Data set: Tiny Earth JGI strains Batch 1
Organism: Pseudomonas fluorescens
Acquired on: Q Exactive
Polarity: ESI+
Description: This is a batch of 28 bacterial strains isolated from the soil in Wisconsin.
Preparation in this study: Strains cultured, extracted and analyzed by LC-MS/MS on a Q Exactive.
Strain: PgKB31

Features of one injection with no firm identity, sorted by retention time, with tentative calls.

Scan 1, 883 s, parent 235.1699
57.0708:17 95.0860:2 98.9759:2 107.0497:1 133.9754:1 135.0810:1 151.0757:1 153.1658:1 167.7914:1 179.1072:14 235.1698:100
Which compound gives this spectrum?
[M+H]+ of C15H22O2, probably 3,5-Ditert-butyl-4-hydroxybenzaldehyde, CC(C)(C)c1cc(C=O)cc(C(C)(C)C)c1O. Estimated probability 0.86.
Structure candidates for C15H22O2 [M+H]+, most likely first: 86% 3,5-Ditert-butyl-4-hydroxybenzaldehyde, CC(C)(C)c1cc(C=O)cc(C(C)(C)C)c1O | 6% 3,5-Di-tert-butylsalicylaldehyde, CC(C)(C)c1cc(C=O)c(O)c(C(C)(C)C)c1 | 8% not listed
Fragment ions: 235.1698 C15H23O2+ precursor | 179.1072 C11H15O2+ from *c1cc(C=O)cc(C(C)(C)C)c1O | 151.0757 C9H11O2+ (C6H12 lost) | 135.0810 C9H11O+ (C6H12O lost) | 107.0497 C7H7O+ (C8H16O lost) | 95.0860 C7H11+ (C8H12O2 lost) | 57.0708 C4H9+ from *C(C)(C)C

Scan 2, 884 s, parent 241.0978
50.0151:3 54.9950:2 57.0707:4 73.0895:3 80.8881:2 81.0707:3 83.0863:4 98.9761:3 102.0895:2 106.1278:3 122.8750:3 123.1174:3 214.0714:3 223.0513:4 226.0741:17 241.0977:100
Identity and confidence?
Likely formula C14H12N2O2 ([M+H]+, ion C14H13N2O2+).

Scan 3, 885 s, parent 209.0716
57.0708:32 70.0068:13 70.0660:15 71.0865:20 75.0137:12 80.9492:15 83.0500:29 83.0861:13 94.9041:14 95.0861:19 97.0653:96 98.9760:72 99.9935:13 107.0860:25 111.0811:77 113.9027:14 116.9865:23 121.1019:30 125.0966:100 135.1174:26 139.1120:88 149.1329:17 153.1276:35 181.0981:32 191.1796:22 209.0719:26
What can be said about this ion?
Tentative composition C13H9N2O+. This ion alone may not settle the call.

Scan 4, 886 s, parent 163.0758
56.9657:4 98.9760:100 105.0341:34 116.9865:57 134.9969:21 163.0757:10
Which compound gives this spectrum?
Likely calcium adduct ion: CaC4H15N2O2+. Estimated probability 0.69.

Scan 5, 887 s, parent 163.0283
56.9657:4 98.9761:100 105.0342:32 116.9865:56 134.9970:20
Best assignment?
Likely inorganic or metal-containing ion. Estimated probability 0.80.

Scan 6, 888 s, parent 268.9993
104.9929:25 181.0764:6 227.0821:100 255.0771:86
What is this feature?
Likely salt cluster ion: C6H9O6Na4+. This scan alone may not settle the call. Estimated probability 0.95.

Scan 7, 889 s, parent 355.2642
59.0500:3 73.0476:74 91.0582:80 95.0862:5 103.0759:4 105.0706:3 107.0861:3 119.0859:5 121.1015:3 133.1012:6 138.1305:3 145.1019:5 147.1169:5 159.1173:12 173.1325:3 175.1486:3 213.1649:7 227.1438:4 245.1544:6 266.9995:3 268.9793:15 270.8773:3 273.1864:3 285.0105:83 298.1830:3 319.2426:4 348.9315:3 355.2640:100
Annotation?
Likely siloxane background ion. Estimated probability 0.95.

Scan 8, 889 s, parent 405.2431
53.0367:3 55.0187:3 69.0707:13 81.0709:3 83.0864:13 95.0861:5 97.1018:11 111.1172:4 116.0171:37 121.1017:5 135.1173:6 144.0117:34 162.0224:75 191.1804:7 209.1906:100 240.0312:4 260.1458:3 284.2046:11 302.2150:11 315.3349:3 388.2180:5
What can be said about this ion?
Tentative composition C19H37N2O5S+. Estimated probability 0.69.
Structure candidates for C19H36N2O5S [M+H]+, most likely first: 16% CCCCCCCCCCCC(O)CC(=O)NC(CS)C(=O)NCC(=O)O (in silico) | 84% not listed
Fragment ions: 302.2150 C16H32NO2S+ (C3H5NO3 lost) | 284.2046 C16H30NOS+ (C3H7NO4 lost) | 209.1906 C14H25O+ (C5H12N2O4S lost) | 191.1804 C14H23+ | 162.0224 C5H8NO3S+ | 144.0117 C5H6NO2S+ | 135.1173 C10H15+ | 121.1017 C9H13+ | 116.0171 C4H6NOS+ | 97.1018 C7H13+ | 95.0861 C7H11+ | 83.0864 C6H11+ | 69.0707 C5H9+

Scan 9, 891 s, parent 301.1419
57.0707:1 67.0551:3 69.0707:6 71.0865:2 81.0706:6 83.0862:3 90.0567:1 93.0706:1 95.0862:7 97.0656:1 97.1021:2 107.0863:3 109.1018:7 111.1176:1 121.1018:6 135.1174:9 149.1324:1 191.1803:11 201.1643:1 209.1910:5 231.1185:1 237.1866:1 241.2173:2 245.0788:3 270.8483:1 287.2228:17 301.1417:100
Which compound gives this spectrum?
Tentative composition C16H22NaO4+. This scan alone may not settle the call. Estimated probability 0.81.
Fragment ions: 301.1417 C16H22NaO4+ precursor | 245.0788 C12H14NaO4+ (C4H8 lost) | 149.1324 C11H17+ (C5H5NaO4 lost) | 135.1174 C10H15+ (C6H7NaO4 lost) | 121.1018 C9H13+ (C7H9NaO4 lost) | 111.1176 C8H15+ (C8H7NaO4 lost) | 109.1018 C8H13+ (C8H9NaO4 lost) | 107.0863 C8H11+ (C8H11NaO4 lost) | 97.1021 C7H13+ | 97.0656 C6H9O+ | 95.0862 C7H11+ | 93.0706 C7H9+ | 83.0862 C6H11+ | 81.0706 C6H9+ | 71.0865 C5H11+ | 69.0707 C5H9+ | 67.0551 C5H7+ | 57.0707 C4H9+

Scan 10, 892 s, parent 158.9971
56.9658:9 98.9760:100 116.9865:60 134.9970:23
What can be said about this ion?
Likely inorganic or metal-containing ion. Estimated probability 0.80.

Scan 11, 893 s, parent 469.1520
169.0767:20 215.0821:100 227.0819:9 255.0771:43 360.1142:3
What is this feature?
Likely formula C26H20N4O5 ([M+H]+, ion C26H21N4O5+). Estimated probability 0.78.
Fragment ions: 255.0771 C14H11N2O3+ | 227.0819 C13H11N2O2+ | 215.0821 C12H11N2O2+ | 169.0767 C11H9N2+

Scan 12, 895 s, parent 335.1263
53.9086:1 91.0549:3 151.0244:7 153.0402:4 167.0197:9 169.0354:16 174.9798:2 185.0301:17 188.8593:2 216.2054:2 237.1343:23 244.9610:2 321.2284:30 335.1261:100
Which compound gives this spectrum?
The ion is C19H20NaO4+. This ion alone may not settle the call.

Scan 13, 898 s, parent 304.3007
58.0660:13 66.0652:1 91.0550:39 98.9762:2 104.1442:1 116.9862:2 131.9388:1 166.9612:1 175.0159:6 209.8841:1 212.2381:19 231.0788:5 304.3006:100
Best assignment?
[M]+ of C21H38N; a weak lead is Benzododecinium, CCCCCCCCCCCC[N+](C)(C)Cc1ccccc1 or something close to it. This scan alone may not settle the call. Estimated probability 0.64.
Structure candidates for C21H38N [M]+, most likely first: 30% Benzododecinium, CCCCCCCCCCCC[N+](C)(C)Cc1ccccc1 | 70% not listed
Fragment ions: 304.3006 C21H38N+ precursor | 212.2381 C14H30N+ (C7H8 lost) | 91.0550 C7H7+ | 58.0660 C3H8N+

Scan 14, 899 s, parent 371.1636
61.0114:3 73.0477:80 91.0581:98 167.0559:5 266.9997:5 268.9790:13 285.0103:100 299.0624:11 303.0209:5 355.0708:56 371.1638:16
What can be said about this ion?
Likely siloxane background ion. Estimated probability 0.95.

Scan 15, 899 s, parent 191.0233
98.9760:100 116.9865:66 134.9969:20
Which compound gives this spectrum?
Likely calcium adduct ion: CaC5H11O5+. Estimated probability 0.88.
